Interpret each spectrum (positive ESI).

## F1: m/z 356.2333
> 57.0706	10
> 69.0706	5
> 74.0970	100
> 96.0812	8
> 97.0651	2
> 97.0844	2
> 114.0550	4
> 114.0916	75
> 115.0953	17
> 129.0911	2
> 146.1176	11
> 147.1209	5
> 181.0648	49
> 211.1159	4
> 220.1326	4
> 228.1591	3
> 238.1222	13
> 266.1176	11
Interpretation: Ranked ion formulas (unconfirmed): C21H30N3O2+ (score 0.70, explains 60%). Top candidate: [M+H]+ of C21H29N3O2. Assuming C21H30N3O2+: fragment formulas: 181.0648 C13H9O+, 146.1176 C7H16NO2+, 114.0916 C6H12NO+, 114.0550 C5H8NO2+, 96.0812 C6H10N+, 74.0970 C4H12N+, 69.0706 C5H9+, 57.0706 C4H9+. It comes off at 5.7 min.

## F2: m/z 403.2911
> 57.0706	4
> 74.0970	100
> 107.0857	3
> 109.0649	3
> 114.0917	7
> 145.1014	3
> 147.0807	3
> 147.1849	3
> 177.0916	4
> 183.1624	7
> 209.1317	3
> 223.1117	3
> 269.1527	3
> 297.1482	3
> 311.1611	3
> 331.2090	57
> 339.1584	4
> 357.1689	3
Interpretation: Low-mass fragments fit 114.0917 C6H12NO+, 74.0970 C4H12N+. It comes off at 5.7 min.

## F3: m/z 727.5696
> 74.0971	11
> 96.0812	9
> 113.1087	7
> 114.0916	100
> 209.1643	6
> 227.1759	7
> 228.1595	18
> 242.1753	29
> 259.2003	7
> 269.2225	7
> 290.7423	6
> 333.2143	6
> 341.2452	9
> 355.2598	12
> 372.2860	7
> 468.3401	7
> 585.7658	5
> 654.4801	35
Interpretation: Low-mass fragments fit 114.0916 C6H12NO+, 96.0812 C6H10N+, 74.0971 C4H12N+. It comes off at 5.7 min.

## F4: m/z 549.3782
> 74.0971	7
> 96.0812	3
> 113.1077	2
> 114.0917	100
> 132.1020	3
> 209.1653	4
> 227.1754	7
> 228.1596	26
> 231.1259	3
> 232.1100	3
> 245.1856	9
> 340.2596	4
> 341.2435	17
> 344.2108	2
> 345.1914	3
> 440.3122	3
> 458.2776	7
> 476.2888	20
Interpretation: Low-mass fragments fit 114.0917 C6H12NO+, 74.0971 C4H12N+. It comes off at 5.5 min.

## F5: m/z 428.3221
> 57.0342	5 (C3H5O+)
> 57.0706	7 (C4H9+)
> 59.0499	100 (C3H7O+)
> 74.0970	77
> 81.0701	2
> 101.0599	3
> 103.0759	16 (C5H11O2+)
> 114.0916	25
> 117.0549	6 (C5H9O3+)
> 117.0911	22 (C6H13O2+)
> 133.0652	2
> 161.1172	4
> 175.1322	5
> 213.1595	16
> 218.0650	4
> 218.0910	9
> 333.1333	2
> 425.2192	2
Interpretation: Best ion formula, uncertain: C20H46NO8+. It comes off at 5.6 min.

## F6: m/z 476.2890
> 69.0706	2
> 74.0971	4
> 96.0813	4
> 113.1078	3
> 114.0917	100 (C6H12NO+)
> 115.0758	2
> 132.1022	4
> 209.1650	3
> 227.1755	7 (C12H23N2O2+)
> 228.1596	22 (C12H22NO3+)
> 231.1257	3
> 245.1861	6 (C12H25N2O3+)
> 340.2600	3
> 341.2437	11 (C18H33N2O4+)
> 358.2692	2
> 440.3118	2
> 458.2772	2
> 476.2881	3 (C23H43ClN3O5+ (precursor))
Interpretation: Best ion formula, uncertain: C23H43ClN3O5+. It comes off at 5.5 min.
Structure candidates for C23H42ClN3O5 [M+H]+, most likely first: O=C(O)CCCCCNC(=O)CCCCCNC(=O)CCCCCNC(=O)CCCCCl (in silico) (0.15); something else (0.85)

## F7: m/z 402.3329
> 57.0706	2
> 74.0971	15 (C4H12N+)
> 100.0762	15 (C5H10NO+)
> 114.0917	100 (C6H12NO+)
> 115.0757	17 (C6H11O2+)
> 132.1021	13 (C6H14NO2+)
> 197.1649	2
> 198.1489	3
> 213.1599	1
> 227.1754	4 (C12H23N2O2+)
> 228.1595	26 (C12H22NO3+)
> 245.1861	19 (C12H25N2O3+)
> 297.2175	2
> 311.2334	1
> 329.2435	32 (C17H33N2O4+ loss of C4H11N)
Interpretation: Best ion formula, uncertain: C21H44N3O4+. It comes off at 5.5 min.

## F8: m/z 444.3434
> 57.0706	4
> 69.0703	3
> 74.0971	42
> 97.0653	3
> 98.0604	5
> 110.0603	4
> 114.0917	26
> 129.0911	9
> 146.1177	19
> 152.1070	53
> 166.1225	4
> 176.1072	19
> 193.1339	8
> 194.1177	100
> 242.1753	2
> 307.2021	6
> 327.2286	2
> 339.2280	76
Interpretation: Ranked ion formulas (unconfirmed): C23H46N3O5+ (score 0.48, explains 79%). Low-mass fragments fit 152.1070 C9H14NO+, 146.1177 C7H16NO2+, 129.0911 C7H13O2+, 114.0917 C6H12NO+, 98.0604 C5H8NO+, 74.0971 C4H12N+. It comes off at 5.6 min.

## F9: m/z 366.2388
> 57.0706	10 (C4H9+)
> 74.0971	100 (C4H12N+)
> 105.0339	14 (C7H5O+)
> 123.0443	1
> 126.0917	1
> 191.0703	22 (C11H11O3+)
> 248.1275	1
> 276.1231	6
Interpretation: Best ion formula, uncertain: C19H32N3O4+. Another ion of the same compound would help confirm this. It comes off at 5.6 min.

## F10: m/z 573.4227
> 69.0705	10 (C5H9+)
> 74.0970	14 (C4H12N+)
> 96.0812	87 (C6H10N+)
> 114.0916	98 (C6H12NO+)
> 129.0912	15 (C7H13O2+)
> 146.1177	18 (C7H16NO2+)
> 209.1290	8 (C11H17N2O2+)
> 210.1125	68 (C11H16NO3+)
> 216.9689	9
> 228.1594	12 (C12H22NO3+)
> 241.1911	15 (C13H25N2O2+)
> 242.1750	64 (C13H24NO3+)
> 259.2016	31 (C13H27N2O3+)
> 323.1961	8
> 355.2595	25 (C19H35N2O4+)
> 436.2796	6
> 468.3069	100
> 500.3334	13 (C25H46N3O7+ loss of C4H11N)
Interpretation: C29H57N4O7+; most likely C29H53N3O7 as [M+NH4]+. No structure assigned. It comes off at 5.6 min.
Structure candidates for C29H53N3O7 [M+NH4]+, most likely first: COC(=O)CCCCCNC(=O)CCCCCNC(=O)CCCCCNC(=O)CCCCC(=O)OC(C)(C)C (in silico) (0.14); something else (0.86)

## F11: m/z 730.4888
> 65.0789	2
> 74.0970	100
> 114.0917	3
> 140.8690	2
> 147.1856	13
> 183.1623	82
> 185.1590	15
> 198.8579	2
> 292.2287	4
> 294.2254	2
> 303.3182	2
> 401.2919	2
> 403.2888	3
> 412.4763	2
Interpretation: Ranked ion formulas (unconfirmed): C42H68NO9+ (score 0.64, explains 63%). Top candidate: [M+H]+ of C42H67NO9. Assuming C42H68NO9+: fragment formulas: 292.2287 C18H30NO2+, 74.0970 C4H12N+. It comes off at 5.7 min.

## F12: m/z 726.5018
> 96.0811	12 (C6H10N+)
> 114.0916	100 (C6H12NO+)
> 129.0909	8 (C7H13O2+)
> 146.1177	7 (C7H16NO2+)
> 209.1654	13 (C12H21N2O+)
> 227.1750	7
> 228.1592	30 (C12H22NO3+)
> 242.1748	40
> 259.2018	11 (C13H27N2O3+)
> 322.2473	7
> 341.2426	12 (C16H31N5O3+•)
> 354.2779	7
> 355.2585	25 (C17H33N5O3+•)
> 372.2854	12
> 468.3441	16 (C25H46N3O5+)
> 485.3674	7
> 581.4269	19
> 726.5049	8 (C37H68N5O9+ (precursor))
Interpretation: Best ion formula, uncertain: C37H68N5O9+. It comes off at 5.6 min.

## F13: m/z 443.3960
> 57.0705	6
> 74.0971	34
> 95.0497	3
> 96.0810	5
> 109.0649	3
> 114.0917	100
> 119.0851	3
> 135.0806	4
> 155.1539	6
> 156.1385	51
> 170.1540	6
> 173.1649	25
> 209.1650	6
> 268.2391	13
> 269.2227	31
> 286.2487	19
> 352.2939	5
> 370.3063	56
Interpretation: Low-mass fragments fit 173.1649 C9H21N2O+, 170.1540 C10H20NO+, 156.1385 C9H18NO+, 114.0917 C6H12NO+, 96.0810 C6H10N+, 74.0971 C4H12N+, 57.0705 C4H9+. It comes off at 5.5 min.

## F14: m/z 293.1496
> 69.0340	7 (C4H5O+)
> 105.0339	100 (C7H5O+)
> 114.0917	27 (C6H12NO+)
> 119.0856	6 (C9H11+)
> 121.0647	8 (C8H9O+)
> 123.0438	7 (C7H7O2+)
> 126.0914	11 (C7H12NO+)
> 145.1008	6 (C11H13+)
> 159.1163	7 (C12H15+)
> 163.0752	5 (C10H11O2+)
> 173.0955	5
> 187.1115	8 (C13H15O+)
> 191.0704	50 (C11H11O3+)
> 201.1265	5
> 205.1214	5
> 215.1059	5
> 229.1218	6
> 247.1323	7
Interpretation: Best ion formula, uncertain: C15H21N2O4+. Another ion of the same compound would help confirm this. It comes off at 5.7 min.

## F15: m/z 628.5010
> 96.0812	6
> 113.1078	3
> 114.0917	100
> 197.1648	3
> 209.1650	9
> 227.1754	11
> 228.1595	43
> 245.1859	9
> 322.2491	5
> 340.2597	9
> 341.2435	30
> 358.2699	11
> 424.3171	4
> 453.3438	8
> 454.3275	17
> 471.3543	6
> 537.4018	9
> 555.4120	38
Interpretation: Low-mass fragments fit 114.0917 C6H12NO+, 96.0812 C6H10N+. It comes off at 5.6 min.

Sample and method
Source given for the study: environmental samples
Mass spectrometer: Q Exactive
Setting: CTD cast seawater
Material: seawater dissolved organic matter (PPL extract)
Method: LC-MS/MS positive mode, Q Exactive
Data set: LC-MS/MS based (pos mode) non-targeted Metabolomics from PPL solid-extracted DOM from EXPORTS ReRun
Tags: dom, EXPORTS, Marine Metabolomics
MassIVE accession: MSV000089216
